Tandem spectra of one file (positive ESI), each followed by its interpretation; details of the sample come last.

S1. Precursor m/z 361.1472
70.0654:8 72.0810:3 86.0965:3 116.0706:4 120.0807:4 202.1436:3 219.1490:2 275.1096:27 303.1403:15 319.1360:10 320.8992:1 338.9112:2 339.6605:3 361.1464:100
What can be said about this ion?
Losses from the precursor: C2H2O to 319.1360. By mass alone: 120.0807 C8H10N+, 116.0706 C5H10NO2+, 86.0965 C5H12N+, 72.0810 C4H10N+, 70.0654 C4H8N+. Eluted at 157 s.

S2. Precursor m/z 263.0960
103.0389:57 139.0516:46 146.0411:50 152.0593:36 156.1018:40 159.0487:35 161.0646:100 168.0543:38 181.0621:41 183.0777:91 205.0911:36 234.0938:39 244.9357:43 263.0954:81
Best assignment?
By mass alone: 103.0389 C4H7O3+. Eluted at 164 s.

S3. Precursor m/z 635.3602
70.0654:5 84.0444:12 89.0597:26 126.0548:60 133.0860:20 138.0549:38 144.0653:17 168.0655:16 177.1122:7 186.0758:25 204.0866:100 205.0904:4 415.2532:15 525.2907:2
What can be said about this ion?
Likely formula C26H51NO15 ([M+NH4]+, ion C26H55N2O15+). Class: Organooxygen compounds. Eluted at 151 s.
Ranked candidates for C26H51NO15 [M+NH4]+: 0.17 CC(=O)NC1C(OCCOCCOCCOCCOCCOCCOCCOCCOCCO)OC(CO)C(O)C1O (in silico); 0.83 other
Peak formulas, by exact mass: 70.0654 = C4H8N+; 84.0444 = C4H6NO+; 89.0597 = C4H9O2+; 126.0548 = C6H8NO2+; 138.0549 = C7H8NO2+; 144.0653 = C6H10NO3+; 168.0655 = C8H10NO3+; 177.1122 = C8H17O4+; 186.0758 = C8H12NO4+; 204.0866 = C8H14NO5+; 415.2532 = C18H39O10+

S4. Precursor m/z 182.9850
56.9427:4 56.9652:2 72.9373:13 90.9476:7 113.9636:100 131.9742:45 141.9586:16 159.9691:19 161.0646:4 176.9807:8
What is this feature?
Likely inorganic or metal-containing ion. Eluted at 150 s.

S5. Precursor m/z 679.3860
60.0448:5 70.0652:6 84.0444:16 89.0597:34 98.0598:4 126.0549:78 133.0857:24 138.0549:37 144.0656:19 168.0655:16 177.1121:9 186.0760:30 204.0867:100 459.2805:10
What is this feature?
Likely formula C28H55NO16 ([M+NH4]+, ion C28H59N2O16+). Class: Organooxygen compounds. Eluted at 158 s.
Ranked candidates for C28H55NO16 [M+NH4]+: 0.15 CC(=O)NC1C(OCCOCCOCCOCCOCCOCCOCCOCCOCCOCCO)OC(CO)C(O)C1O (in silico); 0.03 CC(=O)NCC1OC(OCCOCCOCCOCCOCCOCCOCCOCCOCCOCCO)C(O)C(O)C1O (in silico); 0.82 other
Peak formulas, by exact mass: 60.0448 = C2H6NO+; 70.0652 = C4H8N+; 84.0444 = C4H6NO+; 89.0597 = C4H9O2+; 126.0549 = C6H8NO2+; 138.0549 = C7H8NO2+; 144.0656 = C6H10NO3+; 168.0655 = C8H10NO3+; 177.1121 = C8H17O4+; 186.0760 = C8H12NO4+; 204.0867 = C8H14NO5+; 459.2805 = C20H43O11+

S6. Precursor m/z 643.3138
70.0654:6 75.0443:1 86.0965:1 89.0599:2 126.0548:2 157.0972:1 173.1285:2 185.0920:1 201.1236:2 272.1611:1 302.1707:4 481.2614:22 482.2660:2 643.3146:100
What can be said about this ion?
Losses from the precursor: C6H10O5 to 481.2614. By mass alone: 173.1285 C8H17N2O2+, 157.0972 C7H13N2O2+, 126.0548 C6H8NO2+, 89.0599 C4H9O2+, 75.0443 C3H7O2+, 70.0654 C4H8N+. Eluted at 152 s.

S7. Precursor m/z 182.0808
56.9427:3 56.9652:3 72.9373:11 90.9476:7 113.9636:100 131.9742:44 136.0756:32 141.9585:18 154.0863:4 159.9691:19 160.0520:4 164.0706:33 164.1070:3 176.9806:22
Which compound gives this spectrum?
Ion formula probably C9H12NO3+. Some main peaks are unassigned, so the spectrum may be mixed. Eluted at 168 s.

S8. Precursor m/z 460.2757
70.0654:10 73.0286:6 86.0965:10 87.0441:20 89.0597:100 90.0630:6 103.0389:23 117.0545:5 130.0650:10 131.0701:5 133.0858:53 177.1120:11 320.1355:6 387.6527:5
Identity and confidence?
Tentatively O=C(O)CCOCCOCCOCCOCCOCCOCCOCCOCCO (C19H38O11, [M+NH4]+). Eluted at 167 s.
Ranked candidates for C19H38O11 [M+NH4]+: 0.50 O=C(O)CCOCCOCCOCCOCCOCCOCCOCCOCCO; 0.50 other
Peak formulas, by exact mass: 73.0286 = C3H5O2+; 87.0441 = C4H7O2+; 89.0597 = C4H9O2+; 103.0389 = C4H7O3+; 117.0545 = C5H9O3+; 131.0701 = C6H11O3+; 177.1120 = C8H17O4+

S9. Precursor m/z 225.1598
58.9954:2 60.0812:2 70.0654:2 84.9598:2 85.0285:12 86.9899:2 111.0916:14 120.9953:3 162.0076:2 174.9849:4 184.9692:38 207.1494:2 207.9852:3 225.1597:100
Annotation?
Ion formula probably C12H21N2O2+. A better scan would help confirm this. Eluted at 158 s.

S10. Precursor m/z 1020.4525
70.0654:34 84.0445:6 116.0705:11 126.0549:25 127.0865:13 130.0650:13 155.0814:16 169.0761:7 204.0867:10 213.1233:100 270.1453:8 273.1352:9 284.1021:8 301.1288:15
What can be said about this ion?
Ion formula probably C45H66N9O18+. Eluted at 160 s.
Peak formulas, by exact mass: 70.0654 = C4H8N+; 84.0445 = C4H6NO+; 116.0705 = C5H10NO2+; 126.0549 = C6H8NO2+; 127.0865 = C6H11N2O+; 130.0650 = C9H8N+; 155.0814 = C7H11N2O2+; 169.0761 = C11H9N2+; 204.0867 = C8H14NO5+; 213.1233 = C10H17N2O3+; 273.1352 = C14H17N4O2+; 284.1021 = C15H14N3O3+

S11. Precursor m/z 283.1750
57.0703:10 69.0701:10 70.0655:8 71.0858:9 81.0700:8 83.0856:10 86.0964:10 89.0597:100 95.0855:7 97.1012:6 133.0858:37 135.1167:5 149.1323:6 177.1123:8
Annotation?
Tentatively Hexaethylene glycol, OCCOCCOCCOCCOCCOCCO (C12H26O7, [M+H]+). Class: Organooxygen compounds. Eluted at 161 s.
Ranked candidates for C12H26O7 [M+H]+: 0.65 Hexaethylene glycol, OCCOCCOCCOCCOCCOCCO; 0.35 other
Peak formulas, by exact mass: 57.0703 = C4H9+; 69.0701 = C5H9+; 71.0858 = C5H11+; 81.0700 = C6H9+; 83.0856 = C6H11+; 89.0597 = C4H9O2+ (C8H18O5 lost); 95.0855 = C7H11+ (C5H16O7 lost); 97.1012 = C7H13+ (C5H14O7 lost); 135.1167 = C10H15+ (C2H12O7 lost); 149.1323 = C11H17+ (CH10O7 lost); 177.1123 = C8H17O4+ (C4H10O3 lost)

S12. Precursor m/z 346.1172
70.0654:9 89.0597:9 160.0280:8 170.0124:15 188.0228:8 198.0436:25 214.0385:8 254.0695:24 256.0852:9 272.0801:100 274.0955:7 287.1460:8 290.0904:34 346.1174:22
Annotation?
Likely metal adduct ion. Eluted at 149 s.

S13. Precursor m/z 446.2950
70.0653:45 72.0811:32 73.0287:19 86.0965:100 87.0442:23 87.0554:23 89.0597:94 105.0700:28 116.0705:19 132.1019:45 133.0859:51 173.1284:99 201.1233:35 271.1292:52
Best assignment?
Likely formula C20H36N4O6 ([M+NH4]+, ion C20H40N5O6+). Eluted at 169 s.
Peak formulas, by exact mass: 70.0653 = C4H8N+; 72.0811 = C4H10N+; 73.0287 = C3H5O2+; 86.0965 = C5H12N+; 87.0442 = C4H7O2+; 87.0554 = C3H7N2O+; 89.0597 = C4H9O2+; 105.0700 = C8H9+; 116.0705 = C5H10NO2+; 132.1019 = C6H14NO2+; 173.1284 = C8H17N2O2+; 201.1233 = C9H17N2O3+; 271.1292 = C12H19N2O5+ (C8H21N3O lost)

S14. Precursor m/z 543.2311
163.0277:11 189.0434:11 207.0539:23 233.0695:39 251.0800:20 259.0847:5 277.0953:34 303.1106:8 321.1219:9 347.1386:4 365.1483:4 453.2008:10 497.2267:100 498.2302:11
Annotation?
Ion formula probably C26H36N2NaO9+. Another ion of the same compound would help confirm this. Eluted at 162 s.
Peak formulas, by exact mass: 251.0800 = C13H12N2NaO2+; 259.0847 = C15H12N2NaO+; 277.0953 = C15H14N2NaO2+; 303.1106 = C17H16N2NaO2+; 321.1219 = C17H18N2NaO3+; 365.1483 = C19H22N2NaO4+ (C7H14O5 lost); 497.2267 = C25H34N2NaO7+ (CH2O2 lost)

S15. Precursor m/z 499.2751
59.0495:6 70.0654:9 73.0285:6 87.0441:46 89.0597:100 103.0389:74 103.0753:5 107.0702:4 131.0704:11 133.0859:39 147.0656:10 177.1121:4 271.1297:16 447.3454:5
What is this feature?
Likely formula C22H42O12 ([M+H]+, ion C22H43O12+). Eluted at 169 s.
Ranked candidates for C22H42O12 [M+H]+: 0.15 O=C1COCCOCCOCCOCCOCCOCCOCCOCCOCCOCCO1 (in silico); 0.07 CC(C)(C)OC(=O)COCCOCCOCCOCCOCCOCCOCCOCC(=O)O; 0.78 other
Peak formulas, by exact mass: 59.0495 = C3H7O+; 73.0285 = C3H5O2+; 87.0441 = C4H7O2+; 89.0597 = C4H9O2+; 103.0389 = C4H7O3+; 103.0753 = C5H11O2+; 131.0704 = C6H11O3+; 147.0656 = C6H11O4+; 177.1121 = C8H17O4+

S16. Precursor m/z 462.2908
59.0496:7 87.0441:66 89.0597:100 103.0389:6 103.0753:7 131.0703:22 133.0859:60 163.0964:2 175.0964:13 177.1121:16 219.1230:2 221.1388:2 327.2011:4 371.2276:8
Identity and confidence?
[M+NH4]+ of C19H40O11; a weak lead is OCCOCCOCCOCCOCCOCCOCCOCCOCCOCO or something close to it. Eluted at 158 s.
Peak formulas, by exact mass: 59.0496 = C3H7O+; 87.0441 = C4H7O2+; 89.0597 = C4H9O2+; 103.0389 = C4H7O3+; 103.0753 = C5H11O2+; 131.0703 = C6H11O3+; 175.0964 = C8H15O4+; 177.1121 = C8H17O4+; 327.2011 = C14H31O8+ (C5H13NO3 lost); 371.2276 = C16H35O9+ (C3H9NO2 lost)

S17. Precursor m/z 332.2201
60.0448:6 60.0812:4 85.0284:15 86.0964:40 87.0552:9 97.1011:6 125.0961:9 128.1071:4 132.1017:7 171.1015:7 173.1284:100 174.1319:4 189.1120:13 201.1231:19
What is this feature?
By mass alone: 171.1015 C9H15O3+, 132.1017 C6H14NO2+, 125.0961 C8H13O+, 97.1011 C7H13+, 87.0552 C3H7N2O+, 86.0964 C5H12N+, 85.0284 C4H5O2+, 60.0448 C2H6NO+. Eluted at 164 s.

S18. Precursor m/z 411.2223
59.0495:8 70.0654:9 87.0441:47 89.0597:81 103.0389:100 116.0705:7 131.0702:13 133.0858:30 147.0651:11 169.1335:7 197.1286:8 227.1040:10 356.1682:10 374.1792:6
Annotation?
Likely formula C18H34O10 ([M+H]+, ion C18H35O10+). Eluted at 153 s.
Ranked candidates for C18H34O10 [M+H]+: 0.15 O=C1COCCOCCOCCOCCOCCOCCOCCOCCO1 (in silico); 0.85 other
Peak formulas, by exact mass: 59.0495 = C3H7O+; 87.0441 = C4H7O2+; 89.0597 = C4H9O2+; 103.0389 = C4H7O3+; 131.0702 = C6H11O3+; 147.0651 = C6H11O4+

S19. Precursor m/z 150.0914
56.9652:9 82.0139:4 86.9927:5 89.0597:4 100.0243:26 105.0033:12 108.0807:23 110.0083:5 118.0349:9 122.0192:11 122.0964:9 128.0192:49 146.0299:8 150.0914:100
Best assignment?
Ion formula probably C9H12NO+. A better scan would help confirm this. Eluted at 149 s.

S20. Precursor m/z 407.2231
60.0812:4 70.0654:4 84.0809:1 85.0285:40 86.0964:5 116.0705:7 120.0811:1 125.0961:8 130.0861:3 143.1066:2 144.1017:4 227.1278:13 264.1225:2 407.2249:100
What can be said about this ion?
By mass alone: 144.1017 C7H14NO2+, 143.1066 C8H15O2+, 130.0861 C6H12NO2+, 125.0961 C8H13O+, 116.0705 C5H10NO2+, 86.0964 C5H12N+, 85.0285 C4H5O2+, 70.0654 C4H8N+, 60.0812 C3H10N+. Eluted at 159 s.

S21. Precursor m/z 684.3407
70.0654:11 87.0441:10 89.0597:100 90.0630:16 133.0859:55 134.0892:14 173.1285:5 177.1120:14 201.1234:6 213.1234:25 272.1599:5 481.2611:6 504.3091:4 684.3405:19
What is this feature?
Likely formula C28H55NO16 ([M+Na]+, ion C28H55NNaO16+). Class: Organooxygen compounds. Another ion of the same compound would help confirm this. Eluted at 157 s.
Peak formulas, by exact mass: 70.0654 = C4H8N+; 87.0441 = C4H7O2+; 89.0597 = C4H9O2+; 177.1120 = C8H17O4+; 481.2611 = C20H42NaO11+; 684.3405 = C28H55NNaO16+ precursor

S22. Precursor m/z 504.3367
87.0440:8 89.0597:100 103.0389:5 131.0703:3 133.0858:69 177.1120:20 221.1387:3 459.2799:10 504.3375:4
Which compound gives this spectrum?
Tentatively CCOCCOCCOCCOCCOCCOCCOCCOCCOCCOCCO (C22H46O11, [M+NH4]+). Class: Organooxygen compounds. Eluted at 162 s.
Ranked candidates for C22H46O11 [M+NH4]+: 0.64 CCOCCOCCOCCOCCOCCOCCOCCOCCOCCOCCO; 0.03 OCCOCCOCCOCCOCCCCOCCOCCOCCOCCOCCO; 0.33 other
Peak formulas, by exact mass: 87.0440 = C4H7O2+; 89.0597 = C4H9O2+; 103.0389 = C4H7O3+; 177.1120 = C8H17O4+; 459.2799 = C20H43O11+ (C2H7N lost); 504.3375 = C22H50NO11+ precursor

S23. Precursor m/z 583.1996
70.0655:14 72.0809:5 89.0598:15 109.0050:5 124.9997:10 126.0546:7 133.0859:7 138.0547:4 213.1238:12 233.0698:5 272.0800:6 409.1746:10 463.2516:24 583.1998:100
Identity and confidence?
By mass alone: 138.0547 C7H8NO2+, 126.0546 C6H8NO2+, 89.0598 C4H9O2+, 72.0809 C4H10N+, 70.0655 C4H8N+. Eluted at 149 s.

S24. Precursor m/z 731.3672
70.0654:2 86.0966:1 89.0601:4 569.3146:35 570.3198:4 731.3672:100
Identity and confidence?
Likely formula C30H60O18 ([M+Na]+, ion C30H60NaO18+). Eluted at 167 s.
Ranked candidates for C30H60O18 [M+Na]+: 0.16 OCCOCCOCCOCCOCCOCCOCCOCCOCCOCCOCCOCCOC1OC(CO)C(O)C(O)C1O (in silico); 0.84 other
Peak formulas, by exact mass: 89.0601 = C4H9O2+; 569.3146 = C24H50NaO13+ (C6H10O5 lost); 731.3672 = C30H60NaO18+ precursor

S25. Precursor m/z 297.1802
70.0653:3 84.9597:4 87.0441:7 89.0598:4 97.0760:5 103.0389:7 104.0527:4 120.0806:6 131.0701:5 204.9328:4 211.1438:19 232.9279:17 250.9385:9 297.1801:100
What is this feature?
Ion formula C15H25N2O4+; adduct and structure open. A better scan would help confirm this. Eluted at 151 s.
Peak formulas, by exact mass: 70.0653 = C4H8N+; 87.0441 = C4H7O2+; 97.0760 = C5H9N2+; 103.0389 = C4H7O3+ (C11H18N2O lost); 120.0806 = C8H10N+ (C7H15NO4 lost); 131.0701 = C6H11O3+ (C9H14N2O lost); 211.1438 = C11H19N2O2+ (C4H6O2 lost); 297.1801 = C15H25N2O4+ precursor

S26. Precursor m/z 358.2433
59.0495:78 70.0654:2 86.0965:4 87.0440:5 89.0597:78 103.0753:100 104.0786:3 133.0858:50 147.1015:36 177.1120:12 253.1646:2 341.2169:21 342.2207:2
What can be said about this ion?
Likely COCCOCCOCCOCCOCCOCCOCCO (C15H32O8, [M+NH4]+). Class: Organooxygen compounds. Eluted at 155 s.
Ranked candidates for C15H32O8 [M+NH4]+: 0.79 COCCOCCOCCOCCOCCOCCOCCO; 0.21 other
Peak formulas, by exact mass: 59.0495 = C3H7O+; 87.0440 = C4H7O2+; 89.0597 = C4H9O2+; 103.0753 = C5H11O2+; 147.1015 = C7H15O3+; 177.1120 = C8H17O4+ (C7H19NO4 lost); 341.2169 = C15H33O8+ (NH3 lost)

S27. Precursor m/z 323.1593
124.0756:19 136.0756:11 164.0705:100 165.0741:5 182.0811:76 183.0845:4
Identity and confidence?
Ion formula probably C16H23N2O5+. Eluted at 168 s.
Peak formulas, by exact mass: 124.0756 = C7H10NO+ (C9H13NO4 lost); 136.0756 = C8H10NO+ (C8H13NO4 lost); 164.0705 = C9H10NO2+ (C7H13NO3 lost); 182.0811 = C9H12NO3+ (C7H11NO2 lost)

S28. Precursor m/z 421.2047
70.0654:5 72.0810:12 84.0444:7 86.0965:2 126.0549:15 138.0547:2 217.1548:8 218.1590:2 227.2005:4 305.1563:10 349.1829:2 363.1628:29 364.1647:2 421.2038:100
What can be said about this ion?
By mass alone: 138.0547 C7H8NO2+, 126.0549 C6H8NO2+, 86.0965 C5H12N+, 84.0444 C4H6NO+, 72.0810 C4H10N+, 70.0654 C4H8N+. Eluted at 158 s.

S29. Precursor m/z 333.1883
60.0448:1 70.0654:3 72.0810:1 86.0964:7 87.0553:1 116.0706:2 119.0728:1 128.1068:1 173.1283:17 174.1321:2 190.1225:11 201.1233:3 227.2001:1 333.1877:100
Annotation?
By mass alone: 173.1283 C8H17N2O2+, 128.1068 C7H14NO+, 116.0706 C5H10NO2+, 87.0553 C3H7N2O+, 86.0964 C5H12N+, 72.0810 C4H10N+, 70.0654 C4H8N+, 60.0448 C2H6NO+. Eluted at 159 s.

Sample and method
Sample origin: Homo sapiens
MS platform: Q Exactive
Study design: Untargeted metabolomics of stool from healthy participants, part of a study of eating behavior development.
Extract: ethanol-water (9:1)
Material: stool
Method: C18 RP-UHPLC, Q Exactive, positive mode
Clinical group: healthy
Project: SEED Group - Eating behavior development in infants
